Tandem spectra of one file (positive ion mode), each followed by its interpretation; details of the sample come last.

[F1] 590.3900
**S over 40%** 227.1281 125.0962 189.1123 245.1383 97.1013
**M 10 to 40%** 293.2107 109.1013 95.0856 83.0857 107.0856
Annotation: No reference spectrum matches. Ranked ion formulas (unconfirmed): C30H56NO10+ (100% of fragment height). If C30H56NO10+: main product ions: 293.2107 C18H29O3+, 245.1383 C12H21O5+, 227.1281 C12H19O4+, 189.1123 C9H17O4+, 109.1013 C8H13+, 107.0856 C8H11+, 97.1013 C7H13+, 95.0856 C7H11+, 83.0857 C6H11+. RT 5.0 min.

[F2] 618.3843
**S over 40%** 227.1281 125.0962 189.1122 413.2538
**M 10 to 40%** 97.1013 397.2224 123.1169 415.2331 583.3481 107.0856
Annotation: Best ion formula, uncertain: C31H56NO11+. RT 5.0 min.
Peak formulas, by exact mass: 583.3481 C31H51O10+ (loss of H2O + NH3) | 415.2331 C21H35O8+ | 413.2538 C22H37O7+ | 397.2224 C21H33O7+ | 227.1281 C12H19O4+ | 189.1122 C9H17O4+ | 123.1169 C9H15+ | 107.0856 C8H11+ | 97.1013 C7H13+

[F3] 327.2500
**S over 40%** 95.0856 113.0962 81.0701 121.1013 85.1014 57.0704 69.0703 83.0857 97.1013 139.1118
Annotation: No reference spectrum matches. No formula scored well. Small ions: 113.0962 C7H13O+, 97.1013 C7H13+, 95.0856 C7H11+, 85.1014 C6H13+, 83.0857 C6H11+, 81.0701 C6H9+, 69.0703 C5H9+, 57.0704 C4H9+. RT 5.1 min.

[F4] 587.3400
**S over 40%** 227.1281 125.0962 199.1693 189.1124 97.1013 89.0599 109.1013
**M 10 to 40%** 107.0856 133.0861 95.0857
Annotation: Best ion formula, uncertain: C30H51O11+. Another ion of the same compound would help confirm this. RT 5.0 min.
Peak formulas, by exact mass: 227.1281 C12H19O4+ | 199.1693 C12H23O2+ | 189.1124 C9H17O4+ | 109.1013 C8H13+ | 107.0856 C8H11+ | 97.1013 C7H13+ | 95.0857 C7H11+ | 89.0599 C4H9O2+

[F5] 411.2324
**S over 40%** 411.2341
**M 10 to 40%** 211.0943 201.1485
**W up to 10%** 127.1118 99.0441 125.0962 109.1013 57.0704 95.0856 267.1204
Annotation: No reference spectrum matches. No formula scored well. Small ions: 127.1118 C8H15O+, 109.1013 C8H13+, 99.0441 C5H7O2+, 95.0856 C7H11+, 57.0704 C4H9+. RT 5.0 min.

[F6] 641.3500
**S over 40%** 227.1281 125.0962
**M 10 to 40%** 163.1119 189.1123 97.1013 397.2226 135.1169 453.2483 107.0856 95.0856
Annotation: Best ion formula, uncertain: C31H54NaO12+. Another ion of the same compound would help confirm this. RT 5.0 min.
Peak formulas, by exact mass: 397.2226 C21H33O7+ | 227.1281 C12H19O4+ | 189.1123 C9H17O4+ | 163.1119 C11H15O+ | 135.1169 C10H15+ | 107.0856 C8H11+ | 97.1013 C7H13+ | 95.0856 C7H11+

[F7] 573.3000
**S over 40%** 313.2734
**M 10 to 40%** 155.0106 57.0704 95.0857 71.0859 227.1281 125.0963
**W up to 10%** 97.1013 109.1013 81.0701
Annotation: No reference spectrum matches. No formula scored well. Small ions: 109.1013 C8H13+, 97.1013 C7H13+, 95.0857 C7H11+, 81.0701 C6H9+, 71.0859 C5H11+, 57.0704 C4H9+. RT 5.0 min.

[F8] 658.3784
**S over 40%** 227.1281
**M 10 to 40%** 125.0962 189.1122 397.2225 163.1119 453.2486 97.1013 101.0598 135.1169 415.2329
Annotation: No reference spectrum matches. Ranked ion formulas (unconfirmed): C33H56NO12+ (100% of fragment height). Small ions: 163.1119 C11H15O+, 135.1169 C10H15+, 101.0598 C5H9O2+, 97.1013 C7H13+. RT 5.0 min.

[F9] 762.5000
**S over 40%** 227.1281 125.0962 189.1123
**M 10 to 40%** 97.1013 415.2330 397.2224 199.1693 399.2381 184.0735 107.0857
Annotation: C39H72NO13+; most likely C39H68O13 as [M+NH4]+. No structure assigned. RT 5.0 min.
Peak formulas, by exact mass: 415.2330 C21H35O8+ | 399.2381 C21H35O7+ | 397.2224 C21H33O7+ | 227.1281 C12H19O4+ | 199.1693 C12H23O2+ | 189.1123 C9H17O4+ | 184.0735 C9H12O4+• | 107.0857 C8H11+ | 97.1013 C7H13+

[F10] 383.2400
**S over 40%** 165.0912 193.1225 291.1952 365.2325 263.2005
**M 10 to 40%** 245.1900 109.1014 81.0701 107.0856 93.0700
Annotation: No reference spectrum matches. Ranked ion formulas (unconfirmed): C19H36NaO6+ (94% of fragment height). Small ions: 109.1014 C8H13+, 107.0856 C8H11+, 93.0700 C7H9+, 81.0701 C6H9+. RT 5.1 min.

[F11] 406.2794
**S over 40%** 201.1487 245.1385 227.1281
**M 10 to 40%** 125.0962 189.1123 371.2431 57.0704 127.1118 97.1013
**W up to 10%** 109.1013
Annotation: Best ion formula, uncertain: C20H40NO7+. RT 5.0 min.
Peak formulas, by exact mass: 371.2431 C20H35O6+ (loss of H2O + NH3) | 245.1385 C12H21O5+ | 201.1487 C11H21O3+ | 189.1123 C9H17O4+ | 127.1118 C8H15O+ | 109.1013 C8H13+ | 97.1013 C7H13+ | 57.0704 C4H9+

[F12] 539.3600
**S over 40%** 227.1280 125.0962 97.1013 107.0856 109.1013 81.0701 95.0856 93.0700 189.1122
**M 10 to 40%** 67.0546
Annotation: Best ion formula, uncertain: C30H51O8+. RT 5.1 min.
Peak formulas, by exact mass: 227.1280 C12H19O4+ | 189.1122 C9H17O4+ | 109.1013 C8H13+ | 107.0856 C8H11+ | 97.1013 C7H13+ | 95.0856 C7H11+ | 93.0700 C7H9+ | 81.0701 C6H9+ | 67.0546 C5H7+

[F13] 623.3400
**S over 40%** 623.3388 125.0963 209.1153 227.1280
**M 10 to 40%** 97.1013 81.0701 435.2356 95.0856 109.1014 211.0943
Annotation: C31H52NaO11+; most likely C31H52O11 as [M+Na]+. No structure assigned. This scan alone may not settle the call. RT 5.1 min.
Peak formulas, by exact mass: 623.3388 precursor | 435.2356 C22H36NaO7+ | 227.1280 C12H19O4+ | 211.0943 C9H16NaO4+ | 209.1153 C10H18NaO3+ | 109.1014 C8H13+ | 97.1013 C7H13+ | 95.0856 C7H11+ | 81.0701 C6H9+

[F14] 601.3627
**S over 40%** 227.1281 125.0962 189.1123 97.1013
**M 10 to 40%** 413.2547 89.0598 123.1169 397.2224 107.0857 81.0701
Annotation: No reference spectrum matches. No formula scored well. Small ions: 123.1169 C9H15+, 107.0857 C8H11+, 97.1013 C7H13+, 89.0598 C4H9O2+, 81.0701 C6H9+. Often a marker: 89.0598 (polyethylene glycol unit); isomers are possible. RT 5.0 min.

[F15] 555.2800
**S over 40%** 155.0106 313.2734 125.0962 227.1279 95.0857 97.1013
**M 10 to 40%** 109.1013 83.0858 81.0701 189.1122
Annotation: Best ion formula, uncertain: C29H39N4O7+. This spectrum alone may not be enough to confirm it. RT 5.0 min.
Peak formulas, by exact mass: 227.1279 C12H19O4+ | 189.1122 C9H17O4+ | 109.1013 C8H13+ | 97.1013 C7H13+ | 95.0857 C7H11+ | 83.0858 C6H11+ | 81.0701 C6H9+

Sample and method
Organism: Homo sapiens
MS platform: Q Exactive
Preparation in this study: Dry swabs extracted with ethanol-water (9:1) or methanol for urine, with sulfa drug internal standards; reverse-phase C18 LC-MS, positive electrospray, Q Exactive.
Material: vagina
Extract: ethanol-water (9:1)
Method: C18 positive ESI, Q Exactive
Clinical group: healthy
Data set: Amerindians UrbanizationGradient
